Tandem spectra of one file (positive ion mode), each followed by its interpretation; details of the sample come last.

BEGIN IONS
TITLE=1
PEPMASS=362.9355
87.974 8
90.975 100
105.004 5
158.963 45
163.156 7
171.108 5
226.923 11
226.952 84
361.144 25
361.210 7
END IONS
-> Reads as inorganic or metal-containing ion. Elutes at 10.3 min.

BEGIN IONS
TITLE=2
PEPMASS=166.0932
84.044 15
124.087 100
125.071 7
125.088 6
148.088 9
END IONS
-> Ion formula probably C10H13O2+. The selected precursor is its M+1 isotope peak. Elutes at 10.1 min.

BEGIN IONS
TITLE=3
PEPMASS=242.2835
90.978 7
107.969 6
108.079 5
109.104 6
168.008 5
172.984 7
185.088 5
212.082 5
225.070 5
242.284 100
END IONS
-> Ion formula C16H36N+; adduct and structure open. This scan alone may not settle the call. Elutes at 10.0 min.

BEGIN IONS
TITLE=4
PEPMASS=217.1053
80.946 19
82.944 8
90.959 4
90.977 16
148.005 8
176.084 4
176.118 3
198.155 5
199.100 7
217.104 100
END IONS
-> Reads as inorganic or metal-containing ion. Elutes at 9.9 min.

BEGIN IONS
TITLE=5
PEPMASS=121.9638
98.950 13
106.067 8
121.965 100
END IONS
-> Reads as inorganic or metal-containing ion. This scan alone may not settle the call. Elutes at 10.1 min.

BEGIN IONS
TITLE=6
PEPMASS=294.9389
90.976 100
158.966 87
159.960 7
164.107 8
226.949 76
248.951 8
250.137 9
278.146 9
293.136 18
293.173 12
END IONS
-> Reads as salt cluster ion (C4O4F6Na3+). Elutes at 10.3 min.

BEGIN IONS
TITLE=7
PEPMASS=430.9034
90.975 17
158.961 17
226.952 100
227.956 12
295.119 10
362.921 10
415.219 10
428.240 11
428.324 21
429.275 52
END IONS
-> Reads as inorganic or metal-containing ion. This scan alone may not settle the call. Elutes at 9.9 min.

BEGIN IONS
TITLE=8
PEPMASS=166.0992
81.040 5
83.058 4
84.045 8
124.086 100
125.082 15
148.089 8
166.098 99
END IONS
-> C8H12N3O+; most likely C8H11N3O as [M+H]+. No structure assigned. Elutes at 10.0 min.
Fragment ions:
- m/z 84.045 C4H6NO+ loss of C4H6N2
- m/z 124.086 C6H10N3+ loss of C2H2O
- m/z 166.098 C8H12N3O+ precursor
Chance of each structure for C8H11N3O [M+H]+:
- CC(=O)Nc1ccc(C)c(N)n1 (in silico) 0.08
- N-(2,4-diaminophenyl)acetamide, CC(=O)Nc1ccc(N)cc1N 0.08
- CC(=O)Nc1nc(N)ccc1C (in silico) 0.04
- CC(=O)Nc1cc(C)cc(N)n1 (in silico) 0.04
- other 0.76

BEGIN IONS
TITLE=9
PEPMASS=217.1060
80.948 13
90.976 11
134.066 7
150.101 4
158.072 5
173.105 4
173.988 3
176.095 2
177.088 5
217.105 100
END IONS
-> Reads as inorganic or metal-containing ion. This scan alone may not settle the call. Elutes at 10.2 min.

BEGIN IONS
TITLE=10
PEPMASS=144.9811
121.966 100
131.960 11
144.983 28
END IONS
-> Reads as inorganic or metal-containing ion. This scan alone may not settle the call. Elutes at 10.0 min.

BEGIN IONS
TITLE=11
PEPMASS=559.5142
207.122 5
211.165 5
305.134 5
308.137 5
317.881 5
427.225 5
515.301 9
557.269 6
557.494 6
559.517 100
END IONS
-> Ion formula probably C34H68N2NaO2+. This ion alone may not settle the call. Elutes at 10.3 min.

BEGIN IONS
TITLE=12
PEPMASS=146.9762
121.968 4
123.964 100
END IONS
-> Reads as inorganic or metal-containing ion. Elutes at 10.1 min.

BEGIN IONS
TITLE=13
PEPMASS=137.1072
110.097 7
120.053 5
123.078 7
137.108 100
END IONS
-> C8H13N2+; most likely C8H12N2 as [M+H]+. No structure assigned. Elutes at 10.1 min.

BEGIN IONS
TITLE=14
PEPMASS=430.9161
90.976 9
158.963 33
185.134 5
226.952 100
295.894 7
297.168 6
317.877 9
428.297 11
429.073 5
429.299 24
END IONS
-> Reads as inorganic or metal-containing ion. This scan alone may not settle the call. Elutes at 10.3 min.

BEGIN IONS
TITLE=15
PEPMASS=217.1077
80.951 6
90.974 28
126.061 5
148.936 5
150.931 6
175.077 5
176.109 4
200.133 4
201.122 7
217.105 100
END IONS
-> Reads as inorganic or metal-containing ion. This scan alone may not settle the call. Elutes at 9.9 min.

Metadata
Sample origin: Homo sapiens
Mass spectrometer: impact
Preparation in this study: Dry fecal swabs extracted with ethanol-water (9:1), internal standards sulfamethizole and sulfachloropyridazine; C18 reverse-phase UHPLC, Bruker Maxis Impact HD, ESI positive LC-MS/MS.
Extract: ethanol-water (9:1)
Clinical group: healthy
Method: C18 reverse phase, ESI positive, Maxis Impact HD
Material: feces
Time: day 2
Study: Malawi Legume Study
